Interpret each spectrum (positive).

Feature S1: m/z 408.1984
STRONG (15-50%): 84.0808 [C5H10N+]	86.0964 [C5H12N+]	116.0705 [C5H10NO2+]	120.0807 [C8H10N+]	182.0631	212.0915 [C10H14NO4+ loss of C6H16N2O5]	229.1181 [C10H17N2O4+ loss of C6H13NO5]	325.1221	373.1411
VERY STRONG (above 50% of base peak): 96.0443 [C5H6NO+]	126.0549 [C6H8NO2+]	144.0654 [C6H10NO3+]	166.0861 [C9H12NO2+]	324.1543 [C15H22N3O5+ loss of CH8O4]
What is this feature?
Ion C16H30N3O9+, likely [M+H]+ of C16H29N3O9; structure open. RT 32 s.

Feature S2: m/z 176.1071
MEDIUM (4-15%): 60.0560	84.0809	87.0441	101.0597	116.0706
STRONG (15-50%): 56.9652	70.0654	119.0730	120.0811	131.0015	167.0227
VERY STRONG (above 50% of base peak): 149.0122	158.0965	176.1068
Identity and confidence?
Ion formula probably C11H14NO+. RT 34 s.

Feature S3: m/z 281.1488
MEDIUM (4-15%): 70.0654 [C4H8N+]	91.0542 [C7H7+ loss of C7H14N2O4]
STRONG (15-50%): 116.0706 [C5H10NO2+ loss of C9H11NO2]	117.0740	120.0807 [C8H10N+ loss of C6H11NO4]	123.0791	136.0620	137.0792	166.0863 [C9H12NO2+ loss of C5H9NO2]	175.0866 [C10H11N2O+ loss of C4H10O3]	200.0704 [C12H10NO2+ loss of C2H11NO2]	281.1487 [precursor]
VERY STRONG (above 50% of base peak): 72.0810 [C4H10N+]	136.0756 [C8H10NO+ loss of C6H11NO3]
Which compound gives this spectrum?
Tentatively Val-Tyr, CC(C)C(N)C(=O)NC(Cc1ccc(O)cc1)C(=O)O or a related isomer (C14H20N2O4, [M+H]+). RT 35 s.
Chance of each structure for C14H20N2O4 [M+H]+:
Tyrosyl-Valine, CC(C)C(NC(=O)C(N)Cc1ccc(O)cc1)C(=O)O, p=0.08
Val-Tyr, CC(C)C(N)C(=O)NC(Cc1ccc(O)cc1)C(=O)O, p=0.05
not listed, p=0.87

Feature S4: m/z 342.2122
STRONG (15-50%): 72.0811	87.0442 [C4H7O2+]	89.0598 [C4H9O2+]	103.0390 [C4H7O3+]	121.0648 [C8H9O+]	129.1022	164.1071 [C10H14NO+ loss of C4H18O7]	173.0923	200.1266	307.1649
VERY STRONG (above 50% of base peak): 70.0654	86.0965	104.0706	116.0706
Identity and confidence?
Ion formula probably C14H32NO8+. A better scan would help confirm this. RT 37 s.

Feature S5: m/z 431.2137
STRONG (15-50%): 72.0810 [C4H10N+]	86.0965 [C5H12N+]	110.0713 [C5H8N3+]	116.0706 [C5H10NO2+]	129.1022 [C6H13N2O+]	152.0818 [C7H10N3O+]	187.1078 [C8H15N2O3+]	203.1025 [C8H15N2O4+]	215.1392 [C10H19N2O3+]	217.1182 [C9H17N2O4+]	311.1708	347.1720 [C17H23N4O4+ loss of CH8O4]	395.1926 [C18H27N4O6+ loss of 2 H2O]
VERY STRONG (above 50% of base peak): 70.0654 [C4H8N+]
Annotation?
Ion C18H31N4O8+, likely [M+H]+ of C18H30N4O8; structure open. RT 36 s.

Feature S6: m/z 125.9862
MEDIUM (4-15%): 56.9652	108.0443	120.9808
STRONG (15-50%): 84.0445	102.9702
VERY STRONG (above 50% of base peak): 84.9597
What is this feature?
Likely calcium adduct ion: CaC3H4NO2+. RT 34 s.

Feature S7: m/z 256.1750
WEAK (below 4%): 90.0629	195.1241	240.1523
MEDIUM (4-15%): 151.0965 [C6H15O4+ loss of C4H11NO2]	177.1121 [C8H17O4+ loss of C2H9NO2]
STRONG (15-50%): 239.1488 [C10H23O6+ loss of NH3]
VERY STRONG (above 50% of base peak): 89.0597 [C4H9O2+ loss of C6H17NO4]	133.0859
Which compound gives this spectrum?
[M+NH4]+ of C10H22O6; probably pentaethylene glycol, OCCOCCOCCOCCOCCO or a near isomer. RT 33 s.
Chance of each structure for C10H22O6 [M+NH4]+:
pentaethylene glycol, OCCOCCOCCOCCOCCO, p=0.46
not listed, p=0.54

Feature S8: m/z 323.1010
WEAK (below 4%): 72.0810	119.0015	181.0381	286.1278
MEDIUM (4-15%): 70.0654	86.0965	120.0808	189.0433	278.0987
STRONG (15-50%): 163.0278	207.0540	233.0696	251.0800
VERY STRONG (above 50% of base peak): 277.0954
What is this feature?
Reads as metal adduct ion. RT 34 s.

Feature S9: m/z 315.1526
MEDIUM (4-15%): 175.0961 [C8H15O4+ loss of C4H9N2NaO2]	248.1281	279.1299
STRONG (15-50%): 87.0441 [C4H7O2+]	116.0706 [C5H10NO2+ loss of C7H14NNaO4]	120.0808 [C8H10N+ loss of C4H14NNaO6]	131.0700 [C6H11O3+ loss of C6H13N2NaO3]	133.0856	250.1337	297.1485
VERY STRONG (above 50% of base peak): 89.0597 [C4H9O2+]	103.0389 [C4H7O3+]	278.1283	296.1385
What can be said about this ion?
Ion formula probably C12H24N2NaO6+. This ion alone may not settle the call. RT 38 s.

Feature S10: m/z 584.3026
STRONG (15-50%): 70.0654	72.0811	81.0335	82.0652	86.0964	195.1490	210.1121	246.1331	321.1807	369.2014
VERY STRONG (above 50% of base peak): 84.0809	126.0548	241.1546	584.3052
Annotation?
By mass alone: 126.0548 C6H8NO2+, 86.0964 C5H12N+, 84.0809 C5H10N+, 82.0652 C5H8N+, 81.0335 C5H5O+, 72.0811 C4H10N+, 70.0654 C4H8N+. Often a marker: 86.0964 (leucine or isoleucine immonium), 84.0809 (lysine or pipecolate immonium), 70.0654 (proline immonium); isomers are possible. No confident formula. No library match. RT 36 s.

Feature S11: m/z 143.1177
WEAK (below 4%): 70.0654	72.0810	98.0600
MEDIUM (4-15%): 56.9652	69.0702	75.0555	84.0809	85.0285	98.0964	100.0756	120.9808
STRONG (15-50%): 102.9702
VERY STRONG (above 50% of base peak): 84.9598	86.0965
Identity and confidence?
Ion formula probably C7H15N2O+. Much of the strong signal is not assigned to this ion. RT 34 s.

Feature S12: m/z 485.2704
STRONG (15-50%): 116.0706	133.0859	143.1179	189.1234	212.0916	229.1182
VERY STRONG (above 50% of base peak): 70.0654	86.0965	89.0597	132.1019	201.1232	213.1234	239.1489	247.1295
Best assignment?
By mass alone: 143.1179 C7H15N2O+, 132.1019 C6H14NO2+, 116.0706 C5H10NO2+, 89.0597 C4H9O2+, 86.0965 C5H12N+, 70.0654 C4H8N+. Often a marker: 89.0597 (polyethylene glycol unit), 86.0965 (leucine or isoleucine immonium), 70.0654 (proline immonium); isomers are possible. Tentative formulas, best first: C20H41N2O11+ (score 0.27, explains 96%). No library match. RT 36 s.

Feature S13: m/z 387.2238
STRONG (15-50%): 74.0603 [C3H8NO+]	86.0965 [C5H12N+]	143.1179 [C7H15N2O+]	171.1128 [C8H15N2O2+]	172.0717 [C6H10N3O3+]	173.1284 [C8H17N2O2+]	187.1078 [C8H15N2O3+]	201.1232 [C9H17N2O3+ loss of C8H14N2O3]	231.0975 [C9H15N2O5+ loss of C8H16N2O]	272.1597 [C12H22N3O4+ loss of C5H9NO2]
VERY STRONG (above 50% of base peak): 70.0654 [C4H8N+]	72.0810 [C4H10N+]	116.0706 [C5H10NO2+]	217.1185 [C9H17N2O4+ loss of C8H14N2O2]
Annotation?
Ion C17H31N4O6+, likely [M+H]+ of C17H30N4O6; structure open. A better scan would help confirm this. RT 36 s.

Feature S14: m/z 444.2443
STRONG (15-50%): 72.0810 [C4H10N+]	116.0706 [C5H10NO2+]	121.0648 [C8H9O+]	127.0866 [C6H11N2O+]	150.0914 [C9H12NO+]	155.0813 [C7H11N2O2+]	203.1025 [C8H15N2O4+]	217.1184 [C9H17N2O4+]	359.1596	360.1638	407.1770	426.1768
VERY STRONG (above 50% of base peak): 70.0654 [C4H8N+]	86.0965 [C5H12N+]
What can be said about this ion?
Ion C19H34N5O7+, likely [M+H]+ of C19H33N5O7; structure open. A better scan would help confirm this. RT 37 s.

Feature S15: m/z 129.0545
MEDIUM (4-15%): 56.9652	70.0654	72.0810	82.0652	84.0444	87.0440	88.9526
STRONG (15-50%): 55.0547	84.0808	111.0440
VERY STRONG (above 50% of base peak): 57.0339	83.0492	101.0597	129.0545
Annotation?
Neutral losses: H2O to 111.0440, CO to 101.0597, CH2O2 to 83.0492, C2H2O3 to 55.0547. By mass alone: 111.0440 C6H7O2+, 101.0597 C5H9O2+, 87.0440 C4H7O2+, 84.0444 C4H6NO+, 83.0492 C5H7O+, 57.0339 C3H5O+, 55.0547 C4H7+. No confident formula. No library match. RT 37 s.

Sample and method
Organism or sample type: Homo sapiens
Acquired on: Q Exactive
Study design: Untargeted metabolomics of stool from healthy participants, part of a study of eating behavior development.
Extract: ethanol-water (9:1)
Method: C18 RP-UHPLC, Q Exactive, positive mode
Material: stool
Clinical group: healthy
Study: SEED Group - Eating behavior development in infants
